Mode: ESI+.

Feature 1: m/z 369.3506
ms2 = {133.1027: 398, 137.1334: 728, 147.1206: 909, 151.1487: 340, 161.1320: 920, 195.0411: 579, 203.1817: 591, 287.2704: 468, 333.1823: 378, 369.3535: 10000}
Tentative composition C27H45+. RT = 8.0 min

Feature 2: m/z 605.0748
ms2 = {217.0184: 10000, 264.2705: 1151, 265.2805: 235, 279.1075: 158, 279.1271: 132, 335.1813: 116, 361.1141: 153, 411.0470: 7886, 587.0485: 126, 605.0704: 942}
Candidate ion formulas, none certain: C18H27N2O17P2+ (82% of fragment height). RT = 8.5 min

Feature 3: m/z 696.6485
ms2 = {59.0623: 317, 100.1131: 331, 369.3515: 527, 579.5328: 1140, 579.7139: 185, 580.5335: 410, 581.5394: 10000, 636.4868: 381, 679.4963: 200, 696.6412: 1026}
Candidate ion formulas, none certain: C43H86NO5+ (60% of fragment height). The first would be C43H82O5 as [M+NH4]+. Assuming C43H86NO5+: fragment formulas: 579.5328 C37H71O4+, 369.3515 C27H45+. RT = 8.5 min

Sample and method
Source: Homo sapiens
Study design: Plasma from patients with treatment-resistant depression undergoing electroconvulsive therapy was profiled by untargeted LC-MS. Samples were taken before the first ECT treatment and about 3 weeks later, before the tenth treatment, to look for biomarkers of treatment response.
This injection: material: blood plasma; method: QTOF positive mode; treatment: electroconvulsive therapy; time: about 3 weeks, before tenth ECT; clinical group: treatment-resistant depression
Dataset: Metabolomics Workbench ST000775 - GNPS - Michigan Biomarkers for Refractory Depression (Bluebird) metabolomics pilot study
